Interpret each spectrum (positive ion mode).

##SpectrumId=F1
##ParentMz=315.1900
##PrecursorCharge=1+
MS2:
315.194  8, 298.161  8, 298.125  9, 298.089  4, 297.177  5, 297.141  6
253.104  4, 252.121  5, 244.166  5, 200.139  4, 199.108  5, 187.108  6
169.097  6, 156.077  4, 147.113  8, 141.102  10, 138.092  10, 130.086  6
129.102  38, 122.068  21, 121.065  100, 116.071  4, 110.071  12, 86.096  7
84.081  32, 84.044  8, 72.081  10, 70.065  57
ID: Low-mass fragments fit 169.097 C8H13N2O2+, 147.113 C6H15N2O2+, 141.102 C7H13N2O+, 138.092 C8H12NO+, 130.086 C6H12NO2+, 129.102 C6H13N2O+, 121.065 C8H9O+, 110.071 C5H8N3+, 86.096 C5H12N+, 84.081 C5H10N+, 84.044 C4H6NO+, 72.081 C4H10N+, 70.065 C4H8N+. Possible markers: 84.081 (lysine or pipecolate immonium), 70.065 (proline immonium). Elutes at 14 s.

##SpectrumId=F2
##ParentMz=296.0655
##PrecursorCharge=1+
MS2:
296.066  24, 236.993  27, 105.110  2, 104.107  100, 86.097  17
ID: [M+K]+ of C8H20NO6P, probably Glycero-3-phosphocholine, C[N+](C)(C)CCOP(=O)([O-])OCC(O)CO. Confidence 0.87. Elutes at 15 s.
Chance of each structure for C8H20NO6P [M+K]+: Glycero-3-phosphocholine, C[N+](C)(C)CCOP(=O)([O-])OCC(O)CO (0.87); something else (0.13)
Peak formulas, by exact mass: 86.097 C5H12N+; 104.107 C5H14NO+ choline; 236.993 C5H11KO6P+ loss of C3H9N; 296.066 C8H20KNO6P+ (precursor)

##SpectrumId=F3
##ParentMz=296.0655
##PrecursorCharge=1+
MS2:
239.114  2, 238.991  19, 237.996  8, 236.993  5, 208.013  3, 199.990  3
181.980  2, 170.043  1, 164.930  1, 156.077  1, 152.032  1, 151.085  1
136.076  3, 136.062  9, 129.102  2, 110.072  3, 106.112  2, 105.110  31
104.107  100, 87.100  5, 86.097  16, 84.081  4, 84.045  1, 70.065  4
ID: [M+K]+ of C8H20NO6P; a weak lead is Glycero-3-phosphocholine, C[N+](C)(C)CCOP(=O)([O-])OCC(O)CO or something close to it. Another ion of the same compound would help confirm this. Confidence 0.63. Elutes at 15 s.
Peak formulas, by exact mass: 86.097 C5H12N+; 104.107 C5H14NO+; 236.993 C5H11KO6P+ loss of C3H9N

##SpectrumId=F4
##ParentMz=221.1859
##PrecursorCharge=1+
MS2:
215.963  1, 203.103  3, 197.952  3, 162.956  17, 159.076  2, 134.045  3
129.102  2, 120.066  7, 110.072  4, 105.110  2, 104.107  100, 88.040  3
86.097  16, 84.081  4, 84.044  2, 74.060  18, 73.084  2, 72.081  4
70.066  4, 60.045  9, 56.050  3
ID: Candidate ion formulas, none certain: C10H25N2O3+, score 0.50. If C10H25N2O3+: fragment formulas: 120.066 C4H10NO3+, 104.107 C5H14NO+, 86.097 C5H12N+, 84.081 C5H10N+, 74.060 C3H8NO+, 60.045 C2H6NO+. Elutes at 15 s.

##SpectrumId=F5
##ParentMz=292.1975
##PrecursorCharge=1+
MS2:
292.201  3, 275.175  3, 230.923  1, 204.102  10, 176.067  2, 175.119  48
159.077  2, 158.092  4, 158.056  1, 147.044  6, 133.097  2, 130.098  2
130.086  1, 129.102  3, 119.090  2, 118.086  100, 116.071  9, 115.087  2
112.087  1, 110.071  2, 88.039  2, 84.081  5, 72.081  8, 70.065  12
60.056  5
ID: Tentative composition C11H26N5O4+. Another ion of the same compound would help confirm this. Confidence 0.68. Elutes at 15 s.
Peak formulas, by exact mass: 70.065 C4H8N+; 72.081 C4H10N+; 84.081 C5H10N+; 116.071 C5H10NO2+; 118.086 C5H12NO2+; 158.092 C6H12N3O2+; 175.119 C6H15N4O2+; 292.201 C11H26N5O4+ (precursor)

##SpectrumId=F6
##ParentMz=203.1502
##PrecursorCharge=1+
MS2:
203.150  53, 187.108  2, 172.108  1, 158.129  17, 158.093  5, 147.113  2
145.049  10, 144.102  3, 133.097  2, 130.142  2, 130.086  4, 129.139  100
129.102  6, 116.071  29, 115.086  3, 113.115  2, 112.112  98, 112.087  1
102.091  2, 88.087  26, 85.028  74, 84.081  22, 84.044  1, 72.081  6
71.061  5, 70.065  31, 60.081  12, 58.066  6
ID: Ion C8H19N4O2+, likely [M+H]+ of C8H18N4O2; structure open. Confidence 0.83. Elutes at 16 s.
Chance of each structure for C8H18N4O2 [M+H]+: Symmetric dimethylarginine, CN=C(NC)NCCCC(N)C(=O)O (0.23); something else (0.77)
Peak formulas, by exact mass: 58.066 C3H8N+; 60.081 C3H10N+; 70.065 C4H8N+; 71.061 C3H7N2+; 72.081 C4H10N+; 84.081 C5H10N+; 85.028 C4H5O2+; 88.087 C3H10N3+; 112.112 C7H14N+ loss of CH5N3O2; 116.071 C5H10NO2+ loss of C3H9N3; 129.102 C6H13N2O+ loss of C2H6N2O; 129.139 C7H17N2+ loss of CH2N2O2; 158.093 C6H12N3O2+ loss of C2H7N; 158.129 C7H16N3O+ loss of CH3NO; 203.150 C8H19N4O2+ (precursor)

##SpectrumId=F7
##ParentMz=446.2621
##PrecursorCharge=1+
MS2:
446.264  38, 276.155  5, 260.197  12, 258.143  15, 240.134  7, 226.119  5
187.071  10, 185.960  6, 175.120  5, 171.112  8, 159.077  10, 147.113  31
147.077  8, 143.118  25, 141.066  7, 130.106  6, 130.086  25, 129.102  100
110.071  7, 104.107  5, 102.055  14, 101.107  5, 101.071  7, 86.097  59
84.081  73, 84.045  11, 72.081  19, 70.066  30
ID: Ion C19H36N5O7+, likely [M+H]+ of C19H35N5O7; structure open. Confidence 0.90. Elutes at 17 s.
Peak formulas, by exact mass: 70.066 C4H8N+; 72.081 C4H10N+; 84.045 C4H6NO+; 84.081 C5H10N+; 86.097 C5H12N+; 101.071 C4H9N2O+; 101.107 C5H13N2+; 102.055 C4H8NO2+; 104.107 C5H14NO+; 110.071 C5H8N3+; 129.102 C6H13N2O+; 130.086 C6H12NO2+; 141.066 C6H9N2O2+; 143.118 C7H15N2O+; 147.077 C5H11N2O3+; 147.113 C6H15N2O2+; 159.077 C6H11N2O3+; 171.112 C8H15N2O2+; 175.120 C6H15N4O2+; 187.071 C7H11N2O4+; 226.119 C10H16N3O3+; 240.134 C11H18N3O3+; 260.197 C12H26N3O3+; 446.264 C19H36N5O7+ (precursor)

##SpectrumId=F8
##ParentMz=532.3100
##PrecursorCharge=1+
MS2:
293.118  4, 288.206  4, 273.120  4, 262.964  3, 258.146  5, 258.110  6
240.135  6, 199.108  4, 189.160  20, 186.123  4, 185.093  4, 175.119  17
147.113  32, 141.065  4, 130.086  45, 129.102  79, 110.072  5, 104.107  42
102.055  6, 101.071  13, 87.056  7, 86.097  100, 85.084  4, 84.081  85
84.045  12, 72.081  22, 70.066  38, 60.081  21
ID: Low-mass fragments fit 147.113 C6H15N2O2+, 130.086 C6H12NO2+, 129.102 C6H13N2O+, 104.107 C5H14NO+, 102.055 C4H8NO2+, 101.071 C4H9N2O+, 87.056 C3H7N2O+, 86.097 C5H12N+, 84.081 C5H10N+, 84.045 C4H6NO+, 72.081 C4H10N+, 70.066 C4H8N+, 60.081 C3H10N+. Possible markers: 104.107 (choline), 86.097 (leucine or isoleucine immonium), 84.081 (lysine or pipecolate immonium). Elutes at 18 s.

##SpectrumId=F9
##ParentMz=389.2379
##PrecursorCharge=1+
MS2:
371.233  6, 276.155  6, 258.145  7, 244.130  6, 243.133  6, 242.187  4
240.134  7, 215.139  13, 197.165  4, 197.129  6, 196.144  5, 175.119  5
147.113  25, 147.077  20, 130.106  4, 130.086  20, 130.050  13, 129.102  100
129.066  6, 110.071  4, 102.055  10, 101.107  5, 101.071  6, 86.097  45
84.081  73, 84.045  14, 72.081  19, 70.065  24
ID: [M+H]+ of C17H32N4O6; a weak lead is glutamylleucyllysine, CC(C)CC(NC(=O)C(N)CCC(=O)O)C(=O)NC(CCCCN)C(=O)O or something close to it. Confidence 0.52. Elutes at 19 s.
Chance of each structure for C17H32N4O6 [M+H]+: glutamylleucyllysine, CC(C)CC(NC(=O)C(N)CCC(=O)O)C(=O)NC(CCCCN)C(=O)O (0.21); leucylglutamyllysine, CC(C)CC(N)C(=O)NC(CCC(=O)O)C(=O)NC(CCCCN)C(=O)O (0.09); glutamylisoleucyllysine, CCC(C)C(NC(=O)C(N)CCC(=O)O)C(=O)NC(CCCCN)C(=O)O (0.06); IEK, CCC(C)C(N)C(=O)NC(CCC(=O)O)C(=O)NC(CCCCN)C(=O)O (0.04); something else (0.60)
Peak formulas, by exact mass: 70.065 C4H8N+; 72.081 C4H10N+; 84.045 C4H6NO+; 84.081 C5H10N+; 86.097 C5H12N+; 101.071 C4H9N2O+; 101.107 C5H13N2+; 102.055 C4H8NO2+; 110.071 C5H8N3+; 129.066 C5H9N2O2+; 129.102 C6H13N2O+; 130.050 C5H8NO3+; 130.086 C6H12NO2+; 147.077 C5H11N2O3+; 147.113 C6H15N2O2+; 175.119 C6H15N4O2+; 196.144 C10H18N3O+; 197.129 C10H17N2O2+; 197.165 C11H21N2O+; 215.139 C10H19N2O3+; 240.134 C11H18N3O3+; 242.187 C12H24N3O2+; 243.133 C11H19N2O4+; 244.130 C10H18N3O4+; 258.145 C11H20N3O4+; 276.155 C11H22N3O5+

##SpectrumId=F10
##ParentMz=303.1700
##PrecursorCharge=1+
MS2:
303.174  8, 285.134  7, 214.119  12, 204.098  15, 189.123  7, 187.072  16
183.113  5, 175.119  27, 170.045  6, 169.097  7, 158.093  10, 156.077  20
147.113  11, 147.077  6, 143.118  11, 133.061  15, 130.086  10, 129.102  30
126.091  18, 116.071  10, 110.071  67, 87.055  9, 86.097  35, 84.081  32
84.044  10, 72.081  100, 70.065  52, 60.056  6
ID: Low-mass fragments fit 169.097 C8H13N2O2+, 147.113 C6H15N2O2+, 147.077 C5H11N2O3+, 143.118 C7H15N2O+, 130.086 C6H12NO2+, 129.102 C6H13N2O+, 126.091 C7H12NO+, 116.071 C5H10NO2+, 110.071 C5H8N3+, 87.055 C3H7N2O+, 86.097 C5H12N+, 84.081 C5H10N+, 84.044 C4H6NO+, 72.081 C4H10N+, 70.065 C4H8N+. Possible markers: 110.071 (histidine immonium), 86.097 (leucine or isoleucine immonium), 84.081 (lysine or pipecolate immonium). Elutes at 20 s.

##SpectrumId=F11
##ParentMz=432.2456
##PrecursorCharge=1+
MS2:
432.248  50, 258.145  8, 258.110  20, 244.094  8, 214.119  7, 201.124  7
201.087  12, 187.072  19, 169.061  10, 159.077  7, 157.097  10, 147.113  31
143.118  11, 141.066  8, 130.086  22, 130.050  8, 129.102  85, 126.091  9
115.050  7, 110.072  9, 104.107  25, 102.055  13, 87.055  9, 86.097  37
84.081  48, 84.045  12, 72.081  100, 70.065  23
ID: Tentative composition C18H34N5O7+. Confidence 0.62. Elutes at 20 s.
Peak formulas, by exact mass: 70.065 C4H8N+; 72.081 C4H10N+; 84.045 C4H6NO+; 84.081 C5H10N+; 86.097 C5H12N+; 87.055 C3H7N2O+; 102.055 C4H8NO2+; 104.107 C5H14NO+; 110.072 C5H8N3+; 115.050 C4H7N2O2+; 126.091 C7H12NO+; 129.102 C6H13N2O+; 130.050 C5H8NO3+; 130.086 C6H12NO2+; 141.066 C6H9N2O2+; 143.118 C7H15N2O+; 147.113 C6H15N2O2+; 157.097 C7H13N2O2+; 159.077 C6H11N2O3+; 169.061 C7H9N2O3+; 187.072 C7H11N2O4+; 201.087 C8H13N2O4+; 201.124 C9H17N2O3+; 214.119 C9H16N3O3+; 244.094 C9H14N3O5+; 258.145 C11H20N3O4+; 432.248 C18H34N5O7+ (precursor)

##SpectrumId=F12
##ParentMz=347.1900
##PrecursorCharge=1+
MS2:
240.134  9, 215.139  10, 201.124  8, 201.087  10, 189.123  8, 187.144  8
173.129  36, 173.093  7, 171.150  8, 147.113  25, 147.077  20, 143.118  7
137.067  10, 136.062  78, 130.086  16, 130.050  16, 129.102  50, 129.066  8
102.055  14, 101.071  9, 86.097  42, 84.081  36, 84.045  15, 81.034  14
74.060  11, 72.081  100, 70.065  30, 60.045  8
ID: Low-mass fragments fit 173.129 C8H17N2O2+, 147.113 C6H15N2O2+, 147.077 C5H11N2O3+, 143.118 C7H15N2O+, 136.062 C5H6N5+, 130.086 C6H12NO2+, 130.050 C5H8NO3+, 129.102 C6H13N2O+, 129.066 C5H9N2O2+, 102.055 C4H8NO2+, 101.071 C4H9N2O+, 86.097 C5H12N+, 84.081 C5H10N+, 84.045 C4H6NO+, 81.034 C5H5O+, 74.060 C3H8NO+, 72.081 C4H10N+, 70.065 C4H8N+, 60.045 C2H6NO+. Possible markers: 136.062 (protonated adenine), 86.097 (leucine or isoleucine immonium), 84.081 (lysine or pipecolate immonium). Elutes at 20 s.

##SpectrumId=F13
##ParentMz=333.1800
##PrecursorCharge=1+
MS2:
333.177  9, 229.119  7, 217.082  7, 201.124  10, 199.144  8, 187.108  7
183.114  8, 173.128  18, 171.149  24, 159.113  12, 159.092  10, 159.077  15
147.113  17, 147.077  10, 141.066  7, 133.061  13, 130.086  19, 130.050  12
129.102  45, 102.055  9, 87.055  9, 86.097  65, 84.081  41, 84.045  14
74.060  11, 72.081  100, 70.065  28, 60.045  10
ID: Candidate ion formulas, none certain: C18H25N2O4+, score 0.79. If right, neutral C18H24N2O4, [M+H]+. If C18H25N2O4+: fragments: 229.119 C10H17N2O4+, 201.124 C9H17N2O3+, 199.144 C10H19N2O2+, 187.108 C8H15N2O3+, 183.114 C9H15N2O2+, 173.128 C8H17N2O2+, 171.149 C9H19N2O+, 159.113 C7H15N2O2+, 159.092 C10H11N2+, 159.077 C6H11N2O3+, 147.113 C6H15N2O2+, 147.077 C5H11N2O3+, 141.066 C6H9N2O2+, 133.061 C4H9N2O3+, 130.086 C6H12NO2+, 130.050 C5H8NO3+, 129.102 C6H13N2O+, 102.055 C4H8NO2+, 87.055 C3H7N2O+, 86.097 C5H12N+, 84.081 C5H10N+, 84.045 C4H6NO+, 74.060 C3H8NO+, 72.081 C4H10N+, 70.065 C4H8N+, 60.045 C2H6NO+. Elutes at 21 s.

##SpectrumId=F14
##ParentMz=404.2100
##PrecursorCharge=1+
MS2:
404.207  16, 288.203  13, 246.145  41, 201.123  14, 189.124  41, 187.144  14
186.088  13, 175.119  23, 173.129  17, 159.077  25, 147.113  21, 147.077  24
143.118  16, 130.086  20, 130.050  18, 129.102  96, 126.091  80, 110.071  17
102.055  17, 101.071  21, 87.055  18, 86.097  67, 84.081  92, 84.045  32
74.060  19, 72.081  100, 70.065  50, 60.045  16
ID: Low-mass fragments fit 173.129 C8H17N2O2+, 159.077 C6H11N2O3+, 147.113 C6H15N2O2+, 147.077 C5H11N2O3+, 143.118 C7H15N2O+, 130.086 C6H12NO2+, 130.050 C5H8NO3+, 129.102 C6H13N2O+, 126.091 C7H12NO+, 110.071 C5H8N3+, 102.055 C4H8NO2+, 101.071 C4H9N2O+, 87.055 C3H7N2O+, 86.097 C5H12N+, 84.081 C5H10N+, 84.045 C4H6NO+, 74.060 C3H8NO+, 72.081 C4H10N+, 70.065 C4H8N+, 60.045 C2H6NO+. Possible markers: 110.071 (histidine immonium), 86.097 (leucine or isoleucine immonium), 84.081 (lysine or pipecolate immonium). Elutes at 21 s.

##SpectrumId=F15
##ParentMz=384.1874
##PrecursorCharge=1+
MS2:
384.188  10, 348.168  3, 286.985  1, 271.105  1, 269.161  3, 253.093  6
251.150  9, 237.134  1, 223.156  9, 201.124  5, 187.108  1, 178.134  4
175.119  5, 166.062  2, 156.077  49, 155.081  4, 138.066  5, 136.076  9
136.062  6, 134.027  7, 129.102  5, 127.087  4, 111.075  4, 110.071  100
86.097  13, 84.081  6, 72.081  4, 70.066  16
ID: [M+H]+ of C16H25N5O6; a weak lead is CC(C)CC(NC(=O)C(Cc1cnc[nH]1)NC(=O)C(N)CC(=O)O)C(=O)O or something close to it. Likely class: Polypeptides. Confidence 0.52. Elutes at 22 s.
Peak formulas, by exact mass: 70.066 C4H8N+; 84.081 C5H10N+; 86.097 C5H12N+; 110.071 C5H8N3+; 129.102 C6H13N2O+; 136.062 C5H6N5+; 136.076 C8H10NO+; 138.066 C6H8N3O+; 156.077 C6H10N3O2+; 175.119 C6H15N4O2+; 178.134 C10H16N3+; 201.124 C9H17N2O3+; 223.156 C11H19N4O+; 253.093 C10H13N4O4+; 384.188 C16H26N5O6+ (precursor)

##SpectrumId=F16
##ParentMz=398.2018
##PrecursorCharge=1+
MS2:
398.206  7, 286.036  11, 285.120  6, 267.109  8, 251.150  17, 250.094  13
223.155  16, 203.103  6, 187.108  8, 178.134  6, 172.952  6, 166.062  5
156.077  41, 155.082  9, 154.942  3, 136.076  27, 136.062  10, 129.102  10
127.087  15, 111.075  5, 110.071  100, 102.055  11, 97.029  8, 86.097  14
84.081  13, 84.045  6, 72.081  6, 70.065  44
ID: Tentative composition C17H28N5O6+. This scan alone may not settle the call. Confidence 0.65. Elutes at 22 s.
Peak formulas, by exact mass: 70.065 C4H8N+; 72.081 C4H10N+; 84.045 C4H6NO+; 84.081 C5H10N+; 86.097 C5H12N+; 97.029 C5H5O2+; 102.055 C4H8NO2+; 110.071 C5H8N3+; 127.087 C6H11N2O+; 129.102 C6H13N2O+; 136.062 C5H6N5+; 136.076 C8H10NO+; 155.082 C7H11N2O2+; 156.077 C6H10N3O2+; 166.062 C7H8N3O2+; 178.134 C10H16N3+; 187.108 C8H15N2O3+; 203.103 C8H15N2O4+; 223.155 C11H19N4O+; 250.094 C10H12N5O3+; 267.109 C11H15N4O4+; 285.120 C11H17N4O5+; 398.206 C17H28N5O6+ (precursor)

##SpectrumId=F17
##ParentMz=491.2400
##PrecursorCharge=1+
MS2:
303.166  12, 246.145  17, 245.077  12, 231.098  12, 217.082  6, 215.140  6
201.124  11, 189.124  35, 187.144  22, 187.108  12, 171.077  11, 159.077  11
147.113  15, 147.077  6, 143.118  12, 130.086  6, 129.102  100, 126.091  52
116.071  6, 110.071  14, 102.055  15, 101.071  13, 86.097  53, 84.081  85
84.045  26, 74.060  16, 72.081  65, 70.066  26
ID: Low-mass fragments fit 171.077 C7H11N2O3+, 159.077 C6H11N2O3+, 147.113 C6H15N2O2+, 147.077 C5H11N2O3+, 143.118 C7H15N2O+, 130.086 C6H12NO2+, 129.102 C6H13N2O+, 126.091 C7H12NO+, 116.071 C5H10NO2+, 110.071 C5H8N3+, 102.055 C4H8NO2+, 101.071 C4H9N2O+, 86.097 C5H12N+, 84.081 C5H10N+, 84.045 C4H6NO+, 74.060 C3H8NO+, 72.081 C4H10N+, 70.066 C4H8N+. Possible markers: 86.097 (leucine or isoleucine immonium), 84.081 (lysine or pipecolate immonium), 84.045 (glutamate or glutamine fragment). Elutes at 22 s.

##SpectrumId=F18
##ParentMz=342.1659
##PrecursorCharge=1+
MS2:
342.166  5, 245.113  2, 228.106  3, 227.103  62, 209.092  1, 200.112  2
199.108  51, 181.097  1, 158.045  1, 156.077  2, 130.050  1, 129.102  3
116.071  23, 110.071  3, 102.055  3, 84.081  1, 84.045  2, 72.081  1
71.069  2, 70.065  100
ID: Likely Pro-Glu-Pro, O=C(O)CCC(NC(=O)C1CCCN1)C(=O)N1CCCC1C(=O)O or a close isomer (C15H23N3O6, [M+H]+). Confidence 0.73. Elutes at 22 s.
Chance of each structure for C15H23N3O6 [M+H]+: Pro-Glu-Pro, O=C(O)CCC(NC(=O)C1CCCN1)C(=O)N1CCCC1C(=O)O (0.73); something else (0.27)
Peak formulas, by exact mass: 70.065 C4H8N+; 116.071 C5H10NO2+; 199.108 C9H15N2O3+; 227.103 C10H15N2O4+; 342.166 C15H24N3O6+ (precursor)

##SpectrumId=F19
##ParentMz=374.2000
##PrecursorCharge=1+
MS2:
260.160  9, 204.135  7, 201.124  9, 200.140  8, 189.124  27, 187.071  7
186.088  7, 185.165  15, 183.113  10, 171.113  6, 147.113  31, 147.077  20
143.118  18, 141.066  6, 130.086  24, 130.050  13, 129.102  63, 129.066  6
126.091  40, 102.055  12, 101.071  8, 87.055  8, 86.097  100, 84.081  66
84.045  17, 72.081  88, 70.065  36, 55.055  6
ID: Low-mass fragments fit 171.113 C8H15N2O2+, 147.113 C6H15N2O2+, 147.077 C5H11N2O3+, 143.118 C7H15N2O+, 141.066 C6H9N2O2+, 130.086 C6H12NO2+, 130.050 C5H8NO3+, 129.102 C6H13N2O+, 129.066 C5H9N2O2+, 126.091 C7H12NO+, 102.055 C4H8NO2+, 101.071 C4H9N2O+, 87.055 C3H7N2O+, 86.097 C5H12N+, 84.081 C5H10N+, 84.045 C4H6NO+, 72.081 C4H10N+, 70.065 C4H8N+, 55.055 C4H7+. Possible markers: 86.097 (leucine or isoleucine immonium), 84.081 (lysine or pipecolate immonium), 84.045 (glutamate or glutamine fragment). Elutes at 23 s.

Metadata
Organism: Mus musculus
Instrument: Q Exactive
Preparation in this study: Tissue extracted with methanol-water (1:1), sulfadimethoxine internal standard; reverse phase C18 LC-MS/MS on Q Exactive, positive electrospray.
Run details: extract: methanol-water (1:1); method: reverse phase C18, positive ESI, Q Exactive
Study: ABX 3D Mouse Plates 1-16
